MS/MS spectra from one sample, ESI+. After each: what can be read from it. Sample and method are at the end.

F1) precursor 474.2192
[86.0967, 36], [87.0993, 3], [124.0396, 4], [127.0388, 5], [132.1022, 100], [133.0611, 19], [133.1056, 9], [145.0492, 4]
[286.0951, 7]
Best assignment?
Small ions: 132.1022 C6H14NO2+, 127.0388 C6H7O3+, 86.0967 C5H12N+. Often a marker: 86.0967 (leucine or isoleucine immonium); isomers are possible. RT = 0.4 min

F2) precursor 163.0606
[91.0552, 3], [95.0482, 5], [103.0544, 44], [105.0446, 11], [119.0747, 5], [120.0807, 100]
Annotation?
Small ions: 105.0446 C6H5N2+. RT = 0.6 min

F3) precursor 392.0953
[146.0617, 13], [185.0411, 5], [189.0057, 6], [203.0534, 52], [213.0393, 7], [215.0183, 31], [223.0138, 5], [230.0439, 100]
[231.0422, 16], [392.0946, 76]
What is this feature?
C16H19NNaO9+; most likely C16H19NO9 as [M+Na]+. No structure assigned. RT = 0.6 min

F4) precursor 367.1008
[130.0503, 5], [147.0779, 4] C8H12NaO+, [178.0516, 4], [185.0426, 11] C6H10NaO5+, [186.0484, 3], [201.0412, 3], [203.0535, 35] C6H12NaO6+, [204.0522, 4]
[206.0492, 5], [261.0266, 3], [365.1066, 17], [367.1002, 100] C15H20NaO9+ (precursor)
Identity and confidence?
Best ion formula, uncertain: C15H20NaO9+. RT = 0.7 min

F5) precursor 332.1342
[105.0338, 32] C7H5O+, [107.0491, 8] C7H7O+, [125.0610, 7], [135.0450, 5] C8H7O2+, [145.0622, 4], [149.0594, 100] C9H9O2+, [150.0605, 10], [169.0485, 4]
Annotation?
Best ion formula, uncertain: C14H22NO8+. RT = 0.8 min

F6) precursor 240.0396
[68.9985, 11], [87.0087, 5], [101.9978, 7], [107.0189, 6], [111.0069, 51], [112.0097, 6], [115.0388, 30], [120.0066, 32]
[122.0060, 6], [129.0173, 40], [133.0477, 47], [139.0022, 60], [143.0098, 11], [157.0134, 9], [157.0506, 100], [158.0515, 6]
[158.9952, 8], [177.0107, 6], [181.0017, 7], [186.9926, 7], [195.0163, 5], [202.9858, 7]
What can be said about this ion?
Unassigned. RT = 0.9 min

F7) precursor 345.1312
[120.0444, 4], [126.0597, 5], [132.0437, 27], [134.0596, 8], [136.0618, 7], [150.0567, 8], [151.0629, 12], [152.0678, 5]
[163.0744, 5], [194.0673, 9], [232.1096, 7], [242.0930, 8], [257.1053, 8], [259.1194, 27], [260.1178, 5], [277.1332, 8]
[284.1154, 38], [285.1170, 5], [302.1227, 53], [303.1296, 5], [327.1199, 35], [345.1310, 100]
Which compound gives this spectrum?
Neutral losses: H2O to 327.1199. Small ions: 136.0618 C5H6N5+. RT = 1.0 min

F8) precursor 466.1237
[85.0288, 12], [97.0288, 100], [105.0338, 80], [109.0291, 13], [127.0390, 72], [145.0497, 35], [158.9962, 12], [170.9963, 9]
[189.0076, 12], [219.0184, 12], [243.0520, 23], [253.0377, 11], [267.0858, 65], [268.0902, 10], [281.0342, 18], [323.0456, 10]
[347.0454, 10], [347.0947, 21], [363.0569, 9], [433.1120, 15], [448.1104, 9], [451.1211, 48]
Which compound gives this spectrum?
Small ions: 145.0497 C6H9O4+, 127.0390 C6H7O3+, 109.0291 C6H5O2+, 97.0288 C5H5O2+, 85.0288 C4H5O2+. RT = 1.6 min

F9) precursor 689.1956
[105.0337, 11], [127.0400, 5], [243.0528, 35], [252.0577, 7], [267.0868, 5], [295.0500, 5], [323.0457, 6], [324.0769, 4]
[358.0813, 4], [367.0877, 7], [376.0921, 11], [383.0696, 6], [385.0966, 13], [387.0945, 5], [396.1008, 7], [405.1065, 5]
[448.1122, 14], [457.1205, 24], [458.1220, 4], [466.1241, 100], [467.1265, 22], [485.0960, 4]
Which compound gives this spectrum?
Formula candidates: C33H34N2NaO13+ (100% of fragment height). RT = 1.7 min

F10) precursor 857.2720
[97.0286, 14] C5H5O2+, [105.0339, 19] C7H5O+, [127.0396, 19] C6H7O3+, [145.0495, 22] C6H9O4+, [249.0760, 49] C13H13O5+, [250.0791, 8], [267.0870, 100] C13H15O6+, [268.0905, 14]
[429.1393, 12] C19H25O11+, [430.1434, 3]
What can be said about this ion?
Best ion formula, uncertain: C38H49O22+. RT = 1.7 min

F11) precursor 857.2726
[97.0287, 12] C5H5O2+, [105.0334, 23] C7H5O+, [127.0391, 17] C6H7O3+, [145.0502, 13] C6H9O4+, [249.0763, 59] C13H13O5+, [250.0807, 9], [267.0869, 100] C13H15O6+, [268.0904, 11]
[429.1391, 14] C19H25O11+, [430.1411, 5], [466.1244, 11]
Identity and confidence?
Best ion formula, uncertain: C38H49O22+. RT = 1.8 min

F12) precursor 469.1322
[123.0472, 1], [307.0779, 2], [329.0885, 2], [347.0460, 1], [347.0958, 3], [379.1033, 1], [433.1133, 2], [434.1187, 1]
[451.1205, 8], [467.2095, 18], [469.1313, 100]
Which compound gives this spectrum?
C19H26NaO12+; most likely C19H26O12 as [M+Na]+. No structure assigned. RT = 2.1 min

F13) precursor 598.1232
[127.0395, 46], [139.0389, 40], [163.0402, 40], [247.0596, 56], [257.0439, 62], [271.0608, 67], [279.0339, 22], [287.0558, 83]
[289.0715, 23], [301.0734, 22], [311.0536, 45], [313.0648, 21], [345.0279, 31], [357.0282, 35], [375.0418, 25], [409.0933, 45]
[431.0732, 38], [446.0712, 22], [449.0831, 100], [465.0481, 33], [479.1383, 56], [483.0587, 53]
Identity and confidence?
Small ions: 139.0389 C7H7O3+, 127.0395 C6H7O3+. RT = 2.8 min

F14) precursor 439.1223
[229.0680, 6] C8H14NaO6+, [259.1152, 4], [317.0846, 100] C11H18NaO9+, [318.0889, 14], [439.1240, 39] C18H24NaO11+ (precursor)
Identity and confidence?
[M+Na]+ of C18H24O11; a weak lead is O=C(OC1OC(COC2OCC(O)C(O)C2O)C(O)C(O)C1O)c1ccccc1 or something close to it. RT = 2.9 min.
Possible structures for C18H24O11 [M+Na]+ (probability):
O=C(OC1OC(COC2OCC(O)C(O)C2O)C(O)C(O)C1O)c1ccccc1 (0.31)
Paeonicluside, O=Cc1ccccc1OC1OC(COC2OCC(O)C(O)C2O)C(O)C(O)C1O (0.05)
O=C(OC1OC(COC2OCC(O)(CO)C2O)C(O)C(O)C1O)c1ccccc1 (in silico) (0.04)
something else (0.60)

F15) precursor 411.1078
[107.0494, 43] C7H7O+, [139.0409, 11], [147.0435, 17] C9H7O2+, [151.0382, 11] C8H7O3+, [179.0338, 39] C9H7O4+, [191.0339, 26] C10H7O4+, [203.0346, 17] C11H7O4+, [231.0671, 28]
[233.0452, 19] C12H9O5+, [239.0694, 13], [245.0448, 27] C13H9O5+, [247.0574, 13], [257.0438, 26] C14H9O5+, [259.0594, 9] C14H11O5+, [267.0644, 24] C16H11O4+, [271.0614, 11] C15H11O5+
[275.0570, 12], [285.0752, 20] C16H13O5+, [287.0555, 100] C15H11O6+, [288.0590, 11], [299.0561, 8] C16H11O6+, [409.1114, 12]
Identity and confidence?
C22H19O8+; most likely C22H18O8 as [M+H]+. No structure assigned. RT = 3.2 min

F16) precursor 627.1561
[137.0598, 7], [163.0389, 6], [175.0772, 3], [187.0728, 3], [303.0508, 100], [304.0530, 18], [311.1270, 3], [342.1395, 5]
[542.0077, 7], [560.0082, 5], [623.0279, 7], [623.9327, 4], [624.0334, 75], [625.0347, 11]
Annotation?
The ion is C27H31O17+. RT = 3.5 min

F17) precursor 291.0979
[118.0657, 9] C8H8N+, [123.0438, 11] C7H7O2+, [130.0666, 58], [132.0804, 38] C9H10N+, [139.0402, 10], [142.0656, 14] C10H8N+, [144.0799, 9], [146.0593, 19] C9H8NO+
[157.0732, 7], [158.0835, 7], [159.0916, 100] C10H11N2+, [160.0767, 7] C10H10NO+, [170.0611, 39] C11H8NO+, [171.0645, 7], [183.0924, 6] C12H11N2+, [184.0799, 8]
[185.0702, 56] C11H9N2O+, [188.0710, 29] C11H10NO2+, [200.0709, 14] C12H10NO2+ (loss of C2H5NO3), [201.1013, 8], [227.0825, 24] C13H11N2O2+ (loss of CH2O2 + H2O), [245.0977, 6]
Which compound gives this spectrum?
[M+H]+ of C14H14N2O5; best candidate, uncertain: Malonyltryptophan, O=C(O)CC(=O)NC(Cc1c[nH]c2ccccc12)C(=O)O. RT = 3.6 min.
Possible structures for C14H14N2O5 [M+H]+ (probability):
Malonyltryptophan, O=C(O)CC(=O)NC(Cc1c[nH]c2ccccc12)C(=O)O (0.66)
something else (0.34)

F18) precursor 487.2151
[251.1084, 4], [279.1010, 3], [311.1261, 4], [333.0813, 6] C13H17O10+, [334.0873, 4], [335.0958, 8] C11H20NaO10+, [336.0935, 3], [355.1745, 4]
[487.2162, 100] C21H36NaO11+ (precursor)
What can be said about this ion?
C21H36NaO11+; most likely C21H36O11 as [M+Na]+. No structure assigned. RT = 3.7 min.
Possible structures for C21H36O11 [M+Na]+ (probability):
C=CC(C)(CCC=C(C)CO)OC1OC(COC2OCC(O)C(O)C2O)C(O)C(O)C1O (0.16)
C=CC(C)(CCC=C(C)CO)OC1OC(COC2OCC(O)(CO)C2O)C(O)C(O)C1O (0.07)
C=CC(C)(O)CCC=C(C)COC1OC(COC2OCC(O)C(O)C2O)C(O)C(O)C1O (0.05)
CC(=CCCC(C)=CCOC1OC(COC2OCC(O)C(O)C2O)C(O)C(O)C1O)CO (0.05)
something else (0.67)

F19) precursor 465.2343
[81.0719, 4], [85.0275, 5] C4H5O2+, [97.0280, 4], [107.0861, 4] C8H11+, [115.0399, 3], [127.0374, 5], [133.0491, 5] C5H9O4+, [135.1171, 20] C10H15+
[136.1204, 3], [145.0489, 5] C6H9O4+, [151.1141, 3], [153.1275, 100] C10H17O+, [154.1302, 13], [287.0543, 5], [303.0498, 9]
Identity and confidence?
C21H37O11+; most likely C21H36O11 as [M+H]+. No structure assigned. RT = 3.9 min

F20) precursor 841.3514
[166.0867, 25] C9H12NO2+, [204.0651, 19] C11H10NO3+, [325.1207, 21] C21H15N3O+•, [337.1187, 60] C19H17N2O4+, [357.1459, 23] C19H21N2O5+, [464.2185, 34] C26H30N3O5+, [490.1971, 100] C27H28N3O6+, [491.1997, 33]
[522.2245, 49] C28H32N3O7+, [523.2300, 17], [626.2718, 33] C32H40N3O10+, [629.2612, 18], [647.2693, 43], [648.2745, 20], [652.2484, 90], [653.2552, 37] C30H41N2O14+
[679.2991, 27] C35H43N4O10+, [684.2751, 56] C34H42N3O12+, [685.2806, 31] C31H45N2O15+, [809.3221, 39] C40H49N4O14+ (loss of CH4O), [810.3281, 23], [841.3477, 31] C41H53N4O15+ (precursor)
Identity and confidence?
[M+H]+ of C41H52N4O15; a weak lead is COC(=O)C1C(=O)c2c([nH]c(Cc3[nH]c(C=O)c(C)c3CCOC3OC(CO)C(O)C(O)C3O)c2C)C1c1[nH]c(CC2NC(=O)C(C(O)CO)=C2C)c(C)c1CCC(=O)O or something close to it. RT = 4.0 min.
Possible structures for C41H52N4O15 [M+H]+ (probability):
COC(=O)C1C(=O)c2c([nH]c(Cc3[nH]c(C=O)c(C)c3CCOC3OC(CO)C(O)C(O)C3O)c2C)C1c1[nH]c(CC2NC(=O)C(C(O)CO)=C2C)c(C)c1CCC(=O)O (0.69)
something else (0.31)

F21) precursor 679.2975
[166.0866, 29] C9H12NO2+, [204.0663, 15] C11H10NO3+, [299.1396, 14] C17H19N2O3+, [315.1358, 15] C20H17N3O+•, [325.1184, 33] C18H17N2O4+, [337.1191, 79] C19H17N2O4+, [338.1228, 18], [357.1449, 13] C19H21N2O5+
[369.1447, 12] C20H21N2O5+, [450.2019, 9] C25H28N3O5+, [462.2027, 14] C26H28N3O5+, [464.2179, 45] C26H30N3O5+, [465.2216, 15], [490.1977, 100] C27H28N3O6+, [491.2018, 34], [492.2091, 12] C24H32N2O9+•
[522.2233, 57] C28H32N3O7+, [523.2267, 20], [629.2614, 9] C34H37N4O8+ (loss of CH6O2), [647.2715, 32] C34H39N4O9+ (loss of CH4O), [648.2729, 16], [679.2994, 15] C35H43N4O10+ (precursor)
What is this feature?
[M+H]+ of C35H42N4O10; best candidate, uncertain: Hv-NCC-1, COC(=O)C1C(=O)c2c([nH]c(Cc3[nH]c(C=O)c(C)c3CCO)c2C)C1c1[nH]c(CC2NC(=O)C(C(O)CO)=C2C)c(C)c1CCC(=O)O. RT = 4.3 min.
Possible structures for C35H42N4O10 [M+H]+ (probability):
Hv-NCC-1, COC(=O)C1C(=O)c2c([nH]c(Cc3[nH]c(C=O)c(C)c3CCO)c2C)C1c1[nH]c(CC2NC(=O)C(C(O)CO)=C2C)c(C)c1CCC(=O)O (0.69)
something else (0.31)

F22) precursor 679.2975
[166.0870, 36] C9H12NO2+, [204.0656, 19] C11H10NO3+, [297.1231, 12] C17H17N2O3+, [299.1381, 16], [315.1354, 17] C17H19N2O4+, [325.1193, 35] C18H17N2O4+, [337.1190, 100] C19H17N2O4+, [338.1218, 25]
[357.1456, 15] C19H21N2O5+, [369.1445, 14] C20H21N2O5+, [450.2034, 9] C25H28N3O5+, [462.2028, 17] C26H28N3O5+, [464.2178, 39] C26H30N3O5+, [465.2222, 14], [490.1979, 98] C27H28N3O6+, [491.2007, 35]
[492.2077, 13], [522.2235, 48] C28H32N3O7+, [523.2268, 16], [647.2701, 27] C34H39N4O9+ (loss of CH4O), [648.2753, 10], [679.2957, 9] C35H43N4O10+ (precursor)
What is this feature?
[M+H]+ of C35H42N4O10; best candidate, uncertain: Hv-NCC-1, COC(=O)C1C(=O)c2c([nH]c(Cc3[nH]c(C=O)c(C)c3CCO)c2C)C1c1[nH]c(CC2NC(=O)C(C(O)CO)=C2C)c(C)c1CCC(=O)O. RT = 4.3 min.
Possible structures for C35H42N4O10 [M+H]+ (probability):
Hv-NCC-1, COC(=O)C1C(=O)c2c([nH]c(Cc3[nH]c(C=O)c(C)c3CCO)c2C)C1c1[nH]c(CC2NC(=O)C(C(O)CO)=C2C)c(C)c1CCC(=O)O (0.69)
something else (0.31)

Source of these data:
Source given for the study: food metagenome
Acquired on: maXis
Preparation in this study: Standard ethanol extraction; C18 reversed-phase UHPLC; Bruker maXis Impact Q-TOF, positive polarity LC-MS/MS.
Sample metadata: method: C18 RP-UHPLC, positive mode LC-MS/MS, Bruker maXis Impact; material: raspberry; extract: ethanol
Project: GFOP - Food - Plate2 fruit vegetable
Keywords: Global FoodOmics, GFOP, Food, fruit, vegetable, microbiome
